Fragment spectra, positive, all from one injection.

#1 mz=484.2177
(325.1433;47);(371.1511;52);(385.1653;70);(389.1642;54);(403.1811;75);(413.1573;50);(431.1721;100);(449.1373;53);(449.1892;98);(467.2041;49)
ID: Ion C23H34NO10+, likely [M+NH4]+ of C23H30O10; structure open. Elutes at 313 s.

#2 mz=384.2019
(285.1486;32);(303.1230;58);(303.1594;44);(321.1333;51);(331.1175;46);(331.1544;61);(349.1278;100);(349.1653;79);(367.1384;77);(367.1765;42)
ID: Ion C19H30NO7+, likely [M+NH4]+ of C19H26O7; structure open. Elutes at 303 s.

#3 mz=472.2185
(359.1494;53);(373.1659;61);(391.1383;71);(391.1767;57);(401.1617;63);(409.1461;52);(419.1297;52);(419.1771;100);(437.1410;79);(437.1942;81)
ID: Composition C22H34NO10+; not identified further. Elutes at 303 s.

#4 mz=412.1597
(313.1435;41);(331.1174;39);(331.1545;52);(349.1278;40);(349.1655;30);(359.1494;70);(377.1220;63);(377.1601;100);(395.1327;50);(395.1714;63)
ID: Ion C19H26NO9+, likely [M+NH4]+ of C19H22O9; structure open. Elutes at 289 s.

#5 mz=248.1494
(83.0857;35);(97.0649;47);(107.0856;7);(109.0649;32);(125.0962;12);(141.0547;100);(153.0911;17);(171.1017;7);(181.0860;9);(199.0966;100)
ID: Ion C11H22NO5+, likely [M+NH4]+ of C11H18O5; structure open. Elutes at 281 s.

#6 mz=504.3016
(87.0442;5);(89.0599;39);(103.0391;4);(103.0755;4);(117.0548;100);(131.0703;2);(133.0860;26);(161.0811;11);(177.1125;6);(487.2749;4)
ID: [M+NH4]+ of C21H42O12, probably COC(=O)COCCOCCOCCOCCOCCOCCOCCOCCOCCO. Elutes at 278 s.
Structure candidates for C21H42O12 [M+NH4]+, most likely first: 78% COC(=O)COCCOCCOCCOCCOCCOCCOCCOCCOCCO; 22% not listed

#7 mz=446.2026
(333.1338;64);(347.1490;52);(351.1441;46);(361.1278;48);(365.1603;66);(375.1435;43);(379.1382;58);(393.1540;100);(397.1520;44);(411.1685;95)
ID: Ion C20H32NO10+, likely [M+NH4]+ of C20H28O10; structure open. Elutes at 318 s.

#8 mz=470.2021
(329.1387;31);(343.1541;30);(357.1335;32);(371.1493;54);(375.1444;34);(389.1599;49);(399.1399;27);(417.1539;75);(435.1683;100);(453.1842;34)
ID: Composition C22H32NO10+; not identified further. Elutes at 288 s.

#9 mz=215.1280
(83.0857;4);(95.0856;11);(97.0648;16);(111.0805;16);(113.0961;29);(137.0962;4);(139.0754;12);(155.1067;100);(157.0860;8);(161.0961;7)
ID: [M+H]+ of C11H18O4; best candidate, uncertain: 8,10-dioxoundecanoic acid, CC(=O)CC(=O)CCCCCCC(=O)O. Likely class: Keto acids and derivatives. Elutes at 291 s.
Structure candidates for C11H18O4 [M+H]+, most likely first: 60% 8,10-dioxoundecanoic acid, CC(=O)CC(=O)CCCCCCC(=O)O; 3% 6,8-dioxononyl acetate, CC(=O)CC(=O)CCCCCOC(C)=O; 37% not listed

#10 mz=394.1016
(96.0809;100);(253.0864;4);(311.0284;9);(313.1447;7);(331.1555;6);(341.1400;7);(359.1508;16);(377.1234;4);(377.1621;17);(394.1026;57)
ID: Low-mass fragments fit 96.0809 C6H10N+. Elutes at 315 s.

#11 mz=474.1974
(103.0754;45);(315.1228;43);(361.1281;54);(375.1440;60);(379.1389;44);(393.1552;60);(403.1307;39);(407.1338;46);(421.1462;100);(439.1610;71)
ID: Ion C21H32NO11+, likely [M+NH4]+ of C21H28O11; structure open. Elutes at 287 s.

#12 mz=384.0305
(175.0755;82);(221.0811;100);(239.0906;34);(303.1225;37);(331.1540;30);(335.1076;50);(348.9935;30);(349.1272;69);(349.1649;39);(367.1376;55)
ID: Losses from the precursor: H2O + NH3 to 348.9935. Elutes at 297 s.

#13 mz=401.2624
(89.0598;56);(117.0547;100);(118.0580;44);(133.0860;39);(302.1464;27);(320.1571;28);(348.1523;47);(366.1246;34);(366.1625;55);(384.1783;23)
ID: Low-mass fragments fit 133.0860 C6H13O3+, 117.0547 C5H9O3+, 89.0598 C4H9O2+. Often a marker: 133.0860 (polyethylene glycol unit), 89.0598 (polyethylene glycol unit); isomers are possible. Elutes at 298 s.

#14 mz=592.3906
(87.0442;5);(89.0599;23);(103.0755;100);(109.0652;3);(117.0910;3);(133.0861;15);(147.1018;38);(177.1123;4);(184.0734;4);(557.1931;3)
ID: [M+NH4]+ of C26H54O13; best candidate, uncertain: COCCOCCOCCOCCOCCOCCOCCOCCOCCOCCOCCOCCOC. Elutes at 313 s.
Structure candidates for C26H54O13 [M+NH4]+, most likely first: 55% COCCOCCOCCOCCOCCOCCOCCOCCOCCOCCOCCOCCOC; 45% not listed

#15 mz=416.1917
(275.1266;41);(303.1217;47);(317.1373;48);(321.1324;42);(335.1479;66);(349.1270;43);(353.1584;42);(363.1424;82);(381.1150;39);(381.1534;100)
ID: Ion C19H30NO9+, likely [M+NH4]+ of C19H26O9; structure open. Elutes at 306 s.

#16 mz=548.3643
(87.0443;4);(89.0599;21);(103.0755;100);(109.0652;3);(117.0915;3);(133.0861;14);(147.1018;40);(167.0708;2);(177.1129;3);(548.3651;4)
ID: [M+NH4]+ of C24H50O12; best candidate, uncertain: COCCOCCOCCOCCOCCOCCOCCOCCOCCOCCOCCOC. Elutes at 304 s.
Structure candidates for C24H50O12 [M+NH4]+, most likely first: 54% COCCOCCOCCOCCOCCOCCOCCOCCOCCOCCOCCOC; 46% not listed

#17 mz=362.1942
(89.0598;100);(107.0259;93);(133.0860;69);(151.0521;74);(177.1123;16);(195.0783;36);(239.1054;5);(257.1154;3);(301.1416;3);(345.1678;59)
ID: [M+NH4]+ of C14H29ClO7; best candidate, uncertain: OCCOCCOCCOCCOCCOCCOCCCl. Likely class: Organooxygen compounds. Elutes at 281 s.
Structure candidates for C14H29ClO7 [M+NH4]+, most likely first: 63% OCCOCCOCCOCCOCCOCCOCCCl; 37% not listed

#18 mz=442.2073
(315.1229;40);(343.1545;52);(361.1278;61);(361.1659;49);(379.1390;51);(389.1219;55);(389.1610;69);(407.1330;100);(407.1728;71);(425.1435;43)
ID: Ion C21H32NO9+, likely [M+NH4]+ of C21H28O9; structure open. Elutes at 286 s.

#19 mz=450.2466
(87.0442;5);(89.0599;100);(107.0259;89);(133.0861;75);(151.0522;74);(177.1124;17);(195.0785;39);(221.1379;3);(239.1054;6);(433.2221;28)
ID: [M+NH4]+ of C18H37ClO9, probably OCCOCCOCCOCCOCCOCCOCCOCCOCCCl. Likely class: Organooxygen compounds. Elutes at 308 s.
Structure candidates for C18H37ClO9 [M+NH4]+, most likely first: 77% OCCOCCOCCOCCOCCOCCOCCOCCOCCCl; 23% not listed

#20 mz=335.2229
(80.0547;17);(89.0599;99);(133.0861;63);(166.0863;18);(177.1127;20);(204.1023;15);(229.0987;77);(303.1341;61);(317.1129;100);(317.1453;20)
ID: Tentative composition C20H31O4+. A better scan would help confirm this. Elutes at 275 s.

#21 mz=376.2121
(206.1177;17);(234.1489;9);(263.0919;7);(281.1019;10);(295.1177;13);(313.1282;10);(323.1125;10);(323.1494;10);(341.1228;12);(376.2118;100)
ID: Ion C21H30NO5+, likely [M+H]+ of C21H29NO5; structure open. A better scan would help confirm this. Elutes at 290 s.

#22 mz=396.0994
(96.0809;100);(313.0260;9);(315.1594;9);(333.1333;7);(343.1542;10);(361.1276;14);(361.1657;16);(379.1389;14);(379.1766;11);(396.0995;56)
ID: Candidate ion formulas, none certain: C21H19NO5P+ (score 0.22, explains 43%). Low-mass fragments fit 96.0809 C6H10N+. Elutes at 315 s.

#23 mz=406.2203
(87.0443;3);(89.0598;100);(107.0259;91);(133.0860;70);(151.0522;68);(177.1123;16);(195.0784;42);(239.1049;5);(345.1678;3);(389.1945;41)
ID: [M+NH4]+ of C16H33ClO8; best candidate, uncertain: OCCOCCOCCOCCOCCOCCOCCOCCCl. Likely class: Organooxygen compounds. Elutes at 296 s.
Structure candidates for C16H33ClO8 [M+NH4]+, most likely first: 68% OCCOCCOCCOCCOCCOCCOCCOCCCl; 32% not listed

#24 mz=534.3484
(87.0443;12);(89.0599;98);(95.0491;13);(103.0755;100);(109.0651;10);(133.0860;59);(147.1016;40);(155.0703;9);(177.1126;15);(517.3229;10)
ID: [M+NH4]+ of C23H48O12, probably COCCOCCOCCOCCOCCOCCOCCOCCOCCOCCOCCO. Likely class: Organooxygen compounds. Elutes at 282 s.
Structure candidates for C23H48O12 [M+NH4]+, most likely first: 73% COCCOCCOCCOCCOCCOCCOCCOCCOCCOCCOCCO; 27% not listed

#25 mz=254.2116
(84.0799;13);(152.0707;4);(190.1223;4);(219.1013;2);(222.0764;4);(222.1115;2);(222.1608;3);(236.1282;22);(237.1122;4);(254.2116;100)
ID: No confident match or formula. Elutes at 283 s.

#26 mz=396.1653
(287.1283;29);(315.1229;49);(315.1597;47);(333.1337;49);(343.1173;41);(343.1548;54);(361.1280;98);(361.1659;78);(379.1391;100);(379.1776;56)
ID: Ion C19H26NO8+, likely [M+NH4]+ of C19H22O8; structure open. Elutes at 297 s.

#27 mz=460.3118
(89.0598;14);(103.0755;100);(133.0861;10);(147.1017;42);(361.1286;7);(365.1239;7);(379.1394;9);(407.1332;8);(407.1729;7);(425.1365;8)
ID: Tentatively COCCOCCOCCOCCOCCOCCOCCOCCOCCOC or a related isomer (C20H42O10, [M+NH4]+). Elutes at 285 s.
Structure candidates for C20H42O10 [M+NH4]+, most likely first: 27% COCCOCCOCCOCCOCCOCCOCCOCCOCCOC; 73% not listed

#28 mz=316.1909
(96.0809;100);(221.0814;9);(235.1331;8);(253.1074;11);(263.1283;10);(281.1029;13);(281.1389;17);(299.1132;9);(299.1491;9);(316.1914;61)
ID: Tentative composition C19H26NO3+. Elutes at 294 s.

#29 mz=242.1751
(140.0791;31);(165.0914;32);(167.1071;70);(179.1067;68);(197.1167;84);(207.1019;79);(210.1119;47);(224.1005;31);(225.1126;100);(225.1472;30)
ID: Tentative composition C13H24NO3+. Elutes at 294 s.

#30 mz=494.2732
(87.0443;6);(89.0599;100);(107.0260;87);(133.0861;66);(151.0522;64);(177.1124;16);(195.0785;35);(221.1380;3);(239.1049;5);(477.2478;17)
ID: [M+NH4]+ of C20H41ClO10; best candidate, uncertain: OCCOCCOCCOCCOCCOCCOCCOCCOCCOCCCl. Elutes at 318 s.
Structure candidates for C20H41ClO10 [M+NH4]+, most likely first: 67% OCCOCCOCCOCCOCCOCCOCCOCCOCCOCCCl; 33% not listed

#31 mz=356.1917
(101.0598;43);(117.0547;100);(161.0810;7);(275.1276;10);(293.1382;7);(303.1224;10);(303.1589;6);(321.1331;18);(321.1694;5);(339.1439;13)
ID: Tentatively COC(=O)COCCOCCOCCOCCOCC(=O)OC or a related isomer (C14H26O9, [M+NH4]+). Elutes at 283 s.
Structure candidates for C14H26O9 [M+NH4]+, most likely first: 8% COC(=O)COCCOCCOCCOCCOCC(=O)OC; 5% O=C(O)CCOCCOCCOCCOCCOCCC(=O)O; 87% not listed

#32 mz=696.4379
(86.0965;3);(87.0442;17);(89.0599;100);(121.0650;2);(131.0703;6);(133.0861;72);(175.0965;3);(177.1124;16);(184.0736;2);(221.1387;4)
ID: [M+NH4]+ of C30H62O16, probably HO-PEG15-OH, OCCOCCOCCOCCOCCOCCOCCOCCOCCOCCOCCOCCOCCOCCOCCO. Likely class: Organooxygen compounds. Elutes at 283 s.
Structure candidates for C30H62O16 [M+NH4]+, most likely first: 89% HO-PEG15-OH, OCCOCCOCCOCCOCCOCCOCCOCCOCCOCCOCCOCCOCCOCCOCCO; 11% not listed

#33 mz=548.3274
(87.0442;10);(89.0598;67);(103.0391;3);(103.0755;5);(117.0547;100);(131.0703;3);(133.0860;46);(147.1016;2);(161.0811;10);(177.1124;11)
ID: [M+NH4]+ of C23H46O13, probably COC(=O)COCCOCCOCCOCCOCCOCCOCCOCCOCCOCCO. Elutes at 288 s.
Structure candidates for C23H46O13 [M+NH4]+, most likely first: 73% COC(=O)COCCOCCOCCOCCOCCOCCOCCOCCOCCOCCO; 4% O=C(O)CCOCCOCCOCCOCCOCCOCCOCCOCCOCCOCCO; 23% not listed

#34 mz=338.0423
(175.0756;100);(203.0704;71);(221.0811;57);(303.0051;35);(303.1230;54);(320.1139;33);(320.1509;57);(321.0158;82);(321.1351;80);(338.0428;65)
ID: Tentative composition C12H19BrNO5+. The selected precursor is its M+2 isotope peak. Elutes at 276 s.

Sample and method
Source given for the study: Ocean Environmental Samples
Acquired on: Q Exactive
Study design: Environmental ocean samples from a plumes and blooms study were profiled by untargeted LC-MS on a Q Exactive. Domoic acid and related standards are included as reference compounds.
Sample: method: Q Exactive LC-MS
Dataset: 220420 PlumesBlooms EnvMetabOrbi
Tags: Ocean
